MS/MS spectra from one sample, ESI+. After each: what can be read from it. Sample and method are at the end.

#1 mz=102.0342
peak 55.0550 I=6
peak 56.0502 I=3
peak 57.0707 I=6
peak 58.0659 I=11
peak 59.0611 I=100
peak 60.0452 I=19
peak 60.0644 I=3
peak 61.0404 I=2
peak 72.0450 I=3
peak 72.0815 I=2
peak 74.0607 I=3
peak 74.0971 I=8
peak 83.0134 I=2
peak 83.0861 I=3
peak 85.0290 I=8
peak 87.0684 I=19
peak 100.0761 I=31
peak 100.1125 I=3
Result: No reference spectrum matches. No confident formula. RT 3.2 min.

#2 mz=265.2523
peak 55.0550 I=35 [C4H7+]
peak 57.0706 I=39 [C4H9+]
peak 67.0549 I=33 [C5H7+]
peak 69.0705 I=42 [C5H9+]
peak 79.0548 I=16 [C6H7+]
peak 81.0705 I=47 [C6H9+]
peak 83.0860 I=26 [C6H11+]
peak 93.0706 I=23 [C7H9+]
peak 95.0860 I=61 [C7H11+]
peak 97.1017 I=18 [C7H13+]
peak 98.9846 I=100
peak 107.0858 I=16 [C8H11+]
peak 109.1014 I=24 [C8H13+]
peak 121.1016 I=18 [C9H13+]
peak 184.1119 I=42
peak 212.1072 I=43
peak 244.9626 I=16
peak 265.2530 I=20 [precursor]
Result: Ion formula C18H33O+; adduct and structure open. (p = 0.99). RT 3.2 min.

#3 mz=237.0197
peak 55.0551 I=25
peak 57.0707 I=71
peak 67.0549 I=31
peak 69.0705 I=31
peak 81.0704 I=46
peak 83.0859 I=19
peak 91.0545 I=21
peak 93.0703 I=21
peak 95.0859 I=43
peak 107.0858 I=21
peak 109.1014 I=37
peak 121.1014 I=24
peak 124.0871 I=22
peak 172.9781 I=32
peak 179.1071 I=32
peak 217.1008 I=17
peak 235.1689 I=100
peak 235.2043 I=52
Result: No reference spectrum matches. No confident formula. Low-mass fragments fit 57.0707 C4H9+. RT 3.2 min.

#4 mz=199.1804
peak 55.0550 I=12 [C4H7+]
peak 57.0706 I=12 [C4H9+]
peak 67.0548 I=7 [C5H7+]
peak 69.0705 I=21 [C5H9+]
peak 72.0451 I=8 [C3H6NO+]
peak 74.0970 I=54 [C4H12N+]
peak 74.9380 I=7
peak 81.0704 I=16 [C6H9+]
peak 83.0860 I=12 [C6H11+]
peak 91.0546 I=100 [C7H7+]
peak 93.0703 I=8 [C7H9+]
peak 95.0860 I=17 [C7H11+]
peak 100.0760 I=16 [C5H10NO+ (loss of C6H13N)]
peak 115.9644 I=25
peak 117.9597 I=10
peak 128.9507 I=14
peak 153.0909 I=10
peak 199.1810 I=19 [precursor]
Result: Tentative composition C11H23N2O+. The call may need more than this one scan. (p = 0.81). RT 3.2 min.
Candidates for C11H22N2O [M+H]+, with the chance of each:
- 3-cyclohexyl-1,1-diethylurea, CCN(CC)C(=O)NC1CCCCC1, p=0.23
- other, p=0.77

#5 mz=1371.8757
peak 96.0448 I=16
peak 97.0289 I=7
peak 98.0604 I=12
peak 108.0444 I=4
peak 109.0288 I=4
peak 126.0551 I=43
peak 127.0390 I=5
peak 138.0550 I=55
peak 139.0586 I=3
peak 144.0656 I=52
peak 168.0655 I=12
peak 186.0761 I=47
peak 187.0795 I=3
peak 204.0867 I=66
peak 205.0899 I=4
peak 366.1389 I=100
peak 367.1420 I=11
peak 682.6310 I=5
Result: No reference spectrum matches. No confident formula. Low-mass fragments fit 144.0656 C6H10NO3+, 138.0550 C7H8NO2+, 126.0551 C6H8NO2+, 98.0604 C5H8NO+, 97.0289 C5H5O2+, 96.0448 C5H6NO+. RT 3.2 min.

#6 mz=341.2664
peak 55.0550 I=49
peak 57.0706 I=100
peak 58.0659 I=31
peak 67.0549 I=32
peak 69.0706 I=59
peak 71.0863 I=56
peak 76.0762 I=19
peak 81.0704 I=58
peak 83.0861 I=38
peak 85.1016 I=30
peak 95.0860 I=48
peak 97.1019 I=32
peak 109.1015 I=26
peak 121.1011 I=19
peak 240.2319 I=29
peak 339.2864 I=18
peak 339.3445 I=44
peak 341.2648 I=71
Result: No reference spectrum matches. No confident formula. Low-mass fragments fit 121.1011 C9H13+, 109.1015 C8H13+, 97.1019 C7H13+, 95.0860 C7H11+, 85.1016 C6H13+, 83.0861 C6H11+, 81.0704 C6H9+, 76.0762 C3H10NO+, 71.0863 C5H11+, 69.0706 C5H9+, 67.0549 C5H7+, 58.0659 C3H8N+, 57.0706 C4H9+, 55.0550 C4H7+. RT 3.3 min.

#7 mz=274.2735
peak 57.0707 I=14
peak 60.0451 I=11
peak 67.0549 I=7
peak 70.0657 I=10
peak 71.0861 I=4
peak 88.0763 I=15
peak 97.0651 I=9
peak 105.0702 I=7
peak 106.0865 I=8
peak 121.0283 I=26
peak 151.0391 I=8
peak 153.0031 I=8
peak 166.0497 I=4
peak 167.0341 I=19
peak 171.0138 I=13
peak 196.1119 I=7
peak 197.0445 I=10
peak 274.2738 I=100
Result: Ion formula C16H36NO2+; adduct and structure open. RT 3.3 min.

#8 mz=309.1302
peak 55.0551 I=3 [C4H7+]
peak 57.0706 I=5 [C4H9+]
peak 59.0499 I=3 [C3H7O+]
peak 67.0548 I=2 [C5H7+]
peak 69.0705 I=6 [C5H9+]
peak 71.0862 I=2 [C5H11+]
peak 81.0705 I=4 [C6H9+]
peak 83.0861 I=5 [C6H11+]
peak 95.0859 I=4 [C7H11+]
peak 97.1016 I=4 [C7H13+]
peak 107.0860 I=2 [C8H11+]
peak 109.1012 I=2 [C8H13+]
peak 121.0287 I=3 [C7H5O2+]
peak 238.0866 I=3
peak 274.0925 I=4 [C11H16NO7+ (loss of H2O + NH3)]
peak 293.2831 I=3
peak 307.1870 I=3
peak 309.1305 I=100 [precursor]
Result: Tentative composition C11H21N2O8+. The call may need more than this one scan. (p = 0.72). RT 3.3 min.
Candidates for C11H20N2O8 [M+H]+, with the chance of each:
- NC(=O)CCC(NCC(=O)C(O)C(O)C(O)CO)C(=O)O, p=0.30
- other, p=0.70

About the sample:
MS platform: Q Exactive
Run type: blank
Method: C8 column, positive mode, Q Exactive
Dataset: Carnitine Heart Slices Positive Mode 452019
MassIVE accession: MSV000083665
